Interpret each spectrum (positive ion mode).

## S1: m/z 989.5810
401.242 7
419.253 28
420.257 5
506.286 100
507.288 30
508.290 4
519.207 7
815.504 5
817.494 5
Ion formula probably C44H92N2NaO16P2+. This ion alone may not settle the call. Retention 161 s.

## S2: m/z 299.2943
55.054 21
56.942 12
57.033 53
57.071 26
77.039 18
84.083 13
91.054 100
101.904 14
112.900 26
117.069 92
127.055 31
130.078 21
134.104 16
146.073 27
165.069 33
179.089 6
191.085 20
Ion formula probably C19H39O2+. Retention 161 s.

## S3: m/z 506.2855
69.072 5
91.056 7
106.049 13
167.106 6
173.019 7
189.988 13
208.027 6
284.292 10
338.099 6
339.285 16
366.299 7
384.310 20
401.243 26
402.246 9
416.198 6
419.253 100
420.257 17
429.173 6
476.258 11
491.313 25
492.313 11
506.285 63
Tentatively the lipid LPS O-16:0 (C22H46NO8P, [M+Na]+). Retention 156 s.
Fragment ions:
106.049 C3H8NO3+
167.106 C10H15O2+
189.988 C3H6NNaO5P+
339.285 C19H40NaO3+
366.299 C20H41NNaO3+
384.310 C20H43NNaO4+
506.285 C22H46NNaO8P+ precursor

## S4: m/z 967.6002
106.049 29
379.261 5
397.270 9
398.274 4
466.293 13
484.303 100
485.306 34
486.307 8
Tentatively the lipid LPS O-16:0 (C22H46NO8P, [2M+H]+). This ion alone may not settle the call. Retention 158 s.
Fragment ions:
106.049 C3H8NO3+

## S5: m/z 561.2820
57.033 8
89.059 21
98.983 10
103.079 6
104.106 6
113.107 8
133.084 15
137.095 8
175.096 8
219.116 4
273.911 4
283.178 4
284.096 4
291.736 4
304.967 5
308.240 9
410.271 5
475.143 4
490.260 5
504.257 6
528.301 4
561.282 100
Fragments with one fitting formula: 113.107 C6H13N2+, 89.059 C4H9O2+, 57.033 C3H5O+. Often a marker: 89.059 (polyethylene glycol unit); isomers are possible. Retention 156 s.

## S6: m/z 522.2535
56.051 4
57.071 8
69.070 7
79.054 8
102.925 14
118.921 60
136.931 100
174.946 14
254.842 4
Fragments with one fitting formula: 79.054 C6H7+, 69.070 C5H9+. Retention 161 s.

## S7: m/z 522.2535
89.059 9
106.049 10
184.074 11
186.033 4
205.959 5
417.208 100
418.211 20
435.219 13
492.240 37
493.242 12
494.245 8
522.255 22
Fragments with one fitting formula: 106.049 C3H8NO3+, 89.059 C4H9O2+. Retention 161 s.

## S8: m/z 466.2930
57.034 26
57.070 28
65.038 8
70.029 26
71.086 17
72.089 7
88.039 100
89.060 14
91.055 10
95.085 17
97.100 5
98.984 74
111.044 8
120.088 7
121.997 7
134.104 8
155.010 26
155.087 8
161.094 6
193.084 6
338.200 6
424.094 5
Fragments with one fitting formula: 95.085 C7H11+, 91.055 C7H7+, 89.060 C4H9O2+, 88.039 C3H6NO2+, 71.086 C5H11+, 70.029 C3H4NO+, 65.038 C5H5+, 57.070 C4H9+, 57.034 C3H5O+. Retention 159 s.

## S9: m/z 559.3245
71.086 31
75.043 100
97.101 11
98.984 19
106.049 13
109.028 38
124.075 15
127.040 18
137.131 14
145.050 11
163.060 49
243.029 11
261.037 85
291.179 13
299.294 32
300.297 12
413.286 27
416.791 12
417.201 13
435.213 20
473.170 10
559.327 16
Ion formula probably C30H48NaO8+. Retention 159 s.
Fragment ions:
71.086 C5H11+
75.043 C3H7O2+
97.101 C7H13+
109.028 C6H5O2+
127.040 C6H7O3+
145.050 C6H9O4+
163.060 C6H11O5+
243.029 C13H7O5+
261.037 C11H10NaO6+
291.179 C14H27O6+
299.294 C19H39O2+
413.286 C21H42NaO6+
559.327 C30H48NaO8+ precursor

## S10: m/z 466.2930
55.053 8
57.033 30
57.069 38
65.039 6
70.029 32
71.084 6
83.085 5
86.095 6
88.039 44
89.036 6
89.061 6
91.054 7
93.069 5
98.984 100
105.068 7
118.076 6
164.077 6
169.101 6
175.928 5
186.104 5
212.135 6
Formula candidates: C22H45NO7P+, score 0.53. If right, neutral C22H44NO7P, [M+H]+. Under C22H45NO7P+: fragments: 169.101 C13H13+, 98.984 H4O4P+, 93.069 C7H9+, 91.054 C7H7+, 88.039 C3H6NO2+, 83.085 C6H11+, 70.029 C3H4NO+, 65.039 C5H5+, 57.069 C4H9+, 57.033 C3H5O+, 55.053 C4H7+. Retention 160 s.

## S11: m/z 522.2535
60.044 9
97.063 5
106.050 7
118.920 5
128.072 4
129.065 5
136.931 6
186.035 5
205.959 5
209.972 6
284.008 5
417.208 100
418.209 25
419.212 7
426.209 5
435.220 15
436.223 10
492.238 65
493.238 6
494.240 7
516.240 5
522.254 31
Fragments with one fitting formula: 129.065 C5H9N2O2+, 106.050 C3H8NO3+, 60.044 C2H6NO+. Retention 166 s.

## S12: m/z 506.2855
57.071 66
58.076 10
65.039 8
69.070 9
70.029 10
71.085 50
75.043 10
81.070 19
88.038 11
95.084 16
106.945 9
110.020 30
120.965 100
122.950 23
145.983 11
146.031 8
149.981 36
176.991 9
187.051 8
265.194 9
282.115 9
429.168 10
Ion formula probably C22H46NNaO8P+. Likely class: Glycerophospholipids. This scan alone may not settle the call. Retention 160 s.
Fragment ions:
57.071 C4H9+
65.039 C5H5+
69.070 C5H9+
70.029 C3H4NO+
71.085 C5H11+
81.070 C6H9+
110.020 C3H5NNaO2+
265.194 C20H25+

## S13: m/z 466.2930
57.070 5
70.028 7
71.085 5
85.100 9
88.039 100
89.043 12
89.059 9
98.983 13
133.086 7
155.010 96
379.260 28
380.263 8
Formula candidates: C22H45NO7P+, score 0.61. If right, neutral C22H44NO7P, [M+H]+. Under C22H45NO7P+: fragment formulas: 379.260 C19H40O5P+, 155.010 C3H8O5P+, 133.086 C6H13O3+, 98.983 H4O4P+, 89.059 C4H9O2+, 88.039 C3H6NO2+, 85.100 C6H13+, 71.085 C5H11+, 70.028 C3H4NO+, 57.070 C4H9+. Retention 160 s.

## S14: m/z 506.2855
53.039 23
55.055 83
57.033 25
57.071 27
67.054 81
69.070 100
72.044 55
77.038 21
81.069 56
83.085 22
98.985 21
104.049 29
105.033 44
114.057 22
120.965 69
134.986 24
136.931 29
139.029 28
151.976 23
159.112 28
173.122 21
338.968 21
Fragments with one fitting formula: 104.049 C7H6N+, 83.085 C6H11+, 81.069 C6H9+, 77.038 C6H5+, 72.044 C3H6NO+, 69.070 C5H9+, 67.054 C5H7+, 57.033 C3H5O+, 55.055 C4H7+, 53.039 C4H5+. Retention 156 s.

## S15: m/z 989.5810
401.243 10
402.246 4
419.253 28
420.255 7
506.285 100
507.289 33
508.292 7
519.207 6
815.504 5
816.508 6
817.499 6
Tentatively the lipid LPS O-16:0 (C22H46NO8P, [2M+Na]+). This ion alone may not settle the call. Retention 164 s.

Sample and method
Organism or sample type: Tunicata
Acquired on: 6545 Q-TOF LC/MS
Preparation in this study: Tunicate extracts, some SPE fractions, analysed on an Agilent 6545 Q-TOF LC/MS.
Material: tunicate
Method: Agilent 6545 Q-TOF LC/MS
Project: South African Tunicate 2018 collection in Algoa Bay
